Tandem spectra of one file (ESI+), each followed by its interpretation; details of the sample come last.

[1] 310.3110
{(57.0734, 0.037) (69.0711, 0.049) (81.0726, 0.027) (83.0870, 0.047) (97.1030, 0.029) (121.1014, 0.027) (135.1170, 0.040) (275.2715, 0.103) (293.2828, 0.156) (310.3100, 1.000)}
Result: Tentatively the lipid FA 20:1 amide (C20H39NO, [M+H]+). Observed at 219 s.

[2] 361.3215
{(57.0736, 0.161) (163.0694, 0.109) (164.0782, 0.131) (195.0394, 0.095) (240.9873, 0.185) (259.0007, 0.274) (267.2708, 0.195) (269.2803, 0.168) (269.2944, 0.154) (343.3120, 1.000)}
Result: Losses from the precursor: H2O to 343.3120. Tentative composition C21H43O4+. What was isolated is the M+2 isotope of that ion. Observed at 220 s.

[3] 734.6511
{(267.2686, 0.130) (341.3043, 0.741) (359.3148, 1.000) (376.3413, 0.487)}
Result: Tentatively the lipid MG 18:0 (C21H42O4, [2M+NH4]+). This ion alone may not settle the call. Observed at 221 s.

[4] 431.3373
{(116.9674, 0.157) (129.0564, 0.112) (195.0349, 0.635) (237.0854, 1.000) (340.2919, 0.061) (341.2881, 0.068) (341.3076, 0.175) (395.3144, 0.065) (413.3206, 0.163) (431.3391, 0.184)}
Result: Tentative composition C24H47O6+. Much of the strong signal is not assigned to this ion. Observed at 222 s.

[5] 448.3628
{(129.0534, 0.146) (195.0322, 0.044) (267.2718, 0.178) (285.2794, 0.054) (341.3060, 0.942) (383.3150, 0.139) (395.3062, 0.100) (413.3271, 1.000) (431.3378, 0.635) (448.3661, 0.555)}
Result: Losses from the precursor: NH3 to 431.3378, H2O + NH3 to 413.3271. Tentative composition C24H50NO6+. Observed at 222 s.

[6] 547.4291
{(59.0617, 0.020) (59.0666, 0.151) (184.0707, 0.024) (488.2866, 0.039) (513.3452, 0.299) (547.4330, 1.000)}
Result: Tentative composition C29H59N2O7+. This ion alone may not settle the call. Observed at 222 s.

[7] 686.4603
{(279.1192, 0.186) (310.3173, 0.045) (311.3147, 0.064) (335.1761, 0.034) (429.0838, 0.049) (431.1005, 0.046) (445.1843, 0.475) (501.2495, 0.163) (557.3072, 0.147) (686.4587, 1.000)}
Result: C40H64NO8+; most likely C40H60O8 as [M+NH4]+. No structure assigned. Observed at 223 s.
Possible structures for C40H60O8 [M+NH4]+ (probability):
CC(C)(C)c1cc(CCC(=O)OCC2(COC(=O)CCc3cc(C(C)(C)C)c(O)c(C(C)(C)C)c3)COCOC2)cc(C(C)(C)C)c1O (in silico) 17%
not listed 83%

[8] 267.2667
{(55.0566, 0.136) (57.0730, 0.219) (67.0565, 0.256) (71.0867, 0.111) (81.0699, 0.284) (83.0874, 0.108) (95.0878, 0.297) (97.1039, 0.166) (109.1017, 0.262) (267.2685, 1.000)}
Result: Ion formula C18H35O+; adduct and structure open. A better scan would help confirm this. Observed at 226 s.

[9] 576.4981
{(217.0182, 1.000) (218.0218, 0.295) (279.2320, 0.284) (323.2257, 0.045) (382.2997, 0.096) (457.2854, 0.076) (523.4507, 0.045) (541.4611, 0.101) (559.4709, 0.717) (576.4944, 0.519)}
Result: Losses from the precursor: NH3 to 559.4709, H2O + NH3 to 541.4611. Ion formula C36H66NO4+; adduct and structure open. A better scan would help confirm this. Observed at 234 s.

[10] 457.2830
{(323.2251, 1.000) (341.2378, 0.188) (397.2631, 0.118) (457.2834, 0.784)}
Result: Losses from the precursor: C2H4O2 to 397.2631. Formula candidates: C30H37N2O2+ (81% of fragment height). Observed at 235 s.

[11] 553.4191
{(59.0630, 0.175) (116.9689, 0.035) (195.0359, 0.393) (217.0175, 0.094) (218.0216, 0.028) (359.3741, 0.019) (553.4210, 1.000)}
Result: Tentative composition C31H57N2O6+. This ion alone may not settle the call. Observed at 236 s.

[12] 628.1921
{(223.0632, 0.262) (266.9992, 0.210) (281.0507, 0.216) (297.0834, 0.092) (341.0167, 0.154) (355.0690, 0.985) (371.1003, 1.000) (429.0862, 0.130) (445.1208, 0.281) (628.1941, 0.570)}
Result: No annotation. Observed at 241 s.

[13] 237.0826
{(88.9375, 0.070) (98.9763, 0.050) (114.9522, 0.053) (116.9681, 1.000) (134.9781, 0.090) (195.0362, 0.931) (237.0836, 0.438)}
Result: Probably not a sample metabolite as such: calcium adduct ion, CaC8H21O3S+. Observed at 243 s.

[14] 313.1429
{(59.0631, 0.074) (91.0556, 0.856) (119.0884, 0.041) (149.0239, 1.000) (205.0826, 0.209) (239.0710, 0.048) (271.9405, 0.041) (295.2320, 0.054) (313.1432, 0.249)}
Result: Likely Benzyl butyl phthalate, CCCCOC(=O)c1ccccc1C(=O)OCc1ccccc1 or a close isomer (C19H20O4, [M+H]+). Class: Benzene and substituted derivatives. Observed at 245 s.
Possible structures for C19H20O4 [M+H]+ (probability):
Benzyl butyl phthalate, CCCCOC(=O)c1ccccc1C(=O)OCc1ccccc1 44%
not listed 56%

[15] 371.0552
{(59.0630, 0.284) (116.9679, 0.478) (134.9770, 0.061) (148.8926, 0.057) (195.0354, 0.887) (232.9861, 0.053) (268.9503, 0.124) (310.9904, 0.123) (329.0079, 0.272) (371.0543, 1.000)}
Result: Likely metal adduct ion. Observed at 247 s.

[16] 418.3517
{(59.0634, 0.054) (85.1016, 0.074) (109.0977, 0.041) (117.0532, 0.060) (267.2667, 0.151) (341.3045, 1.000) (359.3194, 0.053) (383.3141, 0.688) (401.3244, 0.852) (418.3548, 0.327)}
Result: Losses from the precursor: NH3 to 401.3244, H2O + NH3 to 383.3141. C23H48NO5+; most likely C23H44O5 as [M+NH4]+. No structure assigned. Class: Glycerolipids. Observed at 248 s.

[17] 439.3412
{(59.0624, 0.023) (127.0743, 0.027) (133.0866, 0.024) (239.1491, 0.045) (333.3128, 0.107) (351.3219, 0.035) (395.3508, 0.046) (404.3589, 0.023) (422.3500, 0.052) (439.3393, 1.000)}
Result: Losses from the precursor: CO2 to 395.3508. Tentative composition C26H47O5+. Observed at 248 s.

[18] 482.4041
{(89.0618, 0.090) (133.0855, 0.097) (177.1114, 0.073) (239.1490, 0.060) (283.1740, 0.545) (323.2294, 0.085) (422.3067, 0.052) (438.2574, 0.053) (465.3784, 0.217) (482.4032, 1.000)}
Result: Losses from the precursor: NH3 to 465.3784. C25H56NO7+; most likely C25H52O7 as [M+NH4]+. No structure assigned. A better scan would help confirm this. Observed at 249 s.
Possible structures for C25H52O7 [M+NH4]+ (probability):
CCCCCCCCCCCCCOCCOCCOCCOCCOCCOCCO 21%
CCCCCCCCCCCC(C)OCCOCCOCCOCCOCCOCCO (in silico) 7%
not listed 72%

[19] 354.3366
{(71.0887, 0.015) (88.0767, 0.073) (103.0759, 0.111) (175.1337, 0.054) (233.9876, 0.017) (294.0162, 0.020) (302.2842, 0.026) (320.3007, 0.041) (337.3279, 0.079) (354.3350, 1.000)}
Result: Tentative composition C22H44NO2+. A better scan would help confirm this. Observed at 251 s.

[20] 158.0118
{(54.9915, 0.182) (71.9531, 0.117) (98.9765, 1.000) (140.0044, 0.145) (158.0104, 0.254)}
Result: Likely inorganic or metal-containing ion. Observed at 252 s.

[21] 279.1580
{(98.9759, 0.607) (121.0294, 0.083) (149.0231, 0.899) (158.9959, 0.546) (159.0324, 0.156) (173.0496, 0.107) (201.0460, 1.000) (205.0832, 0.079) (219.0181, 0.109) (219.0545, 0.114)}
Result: Probably not a sample metabolite as such: calcium adduct ion, CaC10H27N2O4+. Observed at 253 s.

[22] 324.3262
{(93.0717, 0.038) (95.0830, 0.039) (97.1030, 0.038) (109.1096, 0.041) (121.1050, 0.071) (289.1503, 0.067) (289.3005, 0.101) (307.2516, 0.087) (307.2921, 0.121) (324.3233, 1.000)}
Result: Not annotated. Observed at 253 s.

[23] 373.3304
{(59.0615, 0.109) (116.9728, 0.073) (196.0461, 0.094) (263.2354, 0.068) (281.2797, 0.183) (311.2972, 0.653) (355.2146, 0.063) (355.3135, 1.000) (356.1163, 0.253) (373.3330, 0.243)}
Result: Tentative composition C22H45O4+. A better scan would help confirm this. Observed at 255 s.

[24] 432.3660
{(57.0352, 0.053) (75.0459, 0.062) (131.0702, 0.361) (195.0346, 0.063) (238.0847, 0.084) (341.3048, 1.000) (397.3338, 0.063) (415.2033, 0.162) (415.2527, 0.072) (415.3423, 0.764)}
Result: Losses from the precursor: NH3 to 415.3423, C3H9NO2 to 341.3048. Tentative composition C24H50NO5+. Observed at 256 s.

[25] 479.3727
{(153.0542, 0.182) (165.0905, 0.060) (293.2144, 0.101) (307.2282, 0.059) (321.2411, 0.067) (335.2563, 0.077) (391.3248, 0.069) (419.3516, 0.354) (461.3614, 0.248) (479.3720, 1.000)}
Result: Losses from the precursor: H2O to 461.3614, C2H4O2 to 419.3516. C29H51O5+; most likely C29H50O5 as [M+H]+. No structure assigned. Observed at 256 s.

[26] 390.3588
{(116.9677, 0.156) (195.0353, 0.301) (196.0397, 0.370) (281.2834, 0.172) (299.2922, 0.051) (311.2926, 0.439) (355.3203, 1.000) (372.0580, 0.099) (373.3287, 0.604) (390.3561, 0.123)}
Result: C22H48NO4+; most likely C22H44O4 as [M+NH4]+. No structure assigned. Class: Glycerolipids. Observed at 258 s.

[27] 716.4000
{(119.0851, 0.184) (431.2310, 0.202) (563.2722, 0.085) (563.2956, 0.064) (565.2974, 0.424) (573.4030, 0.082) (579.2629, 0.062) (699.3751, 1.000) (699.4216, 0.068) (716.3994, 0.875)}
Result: Losses from the precursor: NH3 to 699.3751. Observed at 259 s.

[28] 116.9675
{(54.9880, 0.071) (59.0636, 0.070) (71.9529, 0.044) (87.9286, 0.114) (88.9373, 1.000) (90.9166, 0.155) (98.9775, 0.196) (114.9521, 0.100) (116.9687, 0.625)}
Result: Likely inorganic or metal-containing ion. Observed at 260 s.

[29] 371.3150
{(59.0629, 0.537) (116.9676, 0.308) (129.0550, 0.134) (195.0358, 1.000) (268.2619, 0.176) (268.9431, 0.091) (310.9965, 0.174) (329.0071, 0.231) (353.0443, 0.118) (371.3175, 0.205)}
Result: Ion formula C22H43O4+; adduct and structure open. A better scan would help confirm this. Much of the strong signal is not assigned to this ion. Observed at 261 s.

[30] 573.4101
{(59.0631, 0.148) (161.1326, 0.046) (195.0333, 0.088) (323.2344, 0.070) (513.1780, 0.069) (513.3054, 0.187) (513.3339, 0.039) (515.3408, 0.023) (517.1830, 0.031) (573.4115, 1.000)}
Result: By mass alone: 161.1326 C12H17+. Observed at 262 s.

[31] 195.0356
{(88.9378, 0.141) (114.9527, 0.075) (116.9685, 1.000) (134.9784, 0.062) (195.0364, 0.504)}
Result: Likely inorganic or metal-containing ion. Observed at 264 s.

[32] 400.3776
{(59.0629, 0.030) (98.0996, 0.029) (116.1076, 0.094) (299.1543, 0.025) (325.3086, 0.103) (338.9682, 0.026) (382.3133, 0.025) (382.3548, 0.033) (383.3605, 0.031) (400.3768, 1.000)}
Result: Tentative composition C24H50NO3+. Observed at 269 s.

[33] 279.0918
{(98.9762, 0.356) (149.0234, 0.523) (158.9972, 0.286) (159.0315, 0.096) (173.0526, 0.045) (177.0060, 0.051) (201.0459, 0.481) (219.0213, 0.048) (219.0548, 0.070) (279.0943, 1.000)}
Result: Losses from the precursor: C6H6 to 201.0459. Ion formula C18H16OP+; adduct and structure open. Observed at 273 s.

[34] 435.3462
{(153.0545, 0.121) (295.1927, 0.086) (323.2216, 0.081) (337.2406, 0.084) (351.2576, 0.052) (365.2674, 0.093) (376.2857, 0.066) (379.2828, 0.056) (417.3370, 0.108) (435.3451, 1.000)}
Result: Losses from the precursor: H2O to 417.3370, C4H8 to 379.2828. Tentative composition C27H47O4+. Observed at 276 s.

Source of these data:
Organism: Homo sapiens
Method: positive mode QTOF
Clinical group: bipolar disorder (type I)
Material: fasted plasma
Project: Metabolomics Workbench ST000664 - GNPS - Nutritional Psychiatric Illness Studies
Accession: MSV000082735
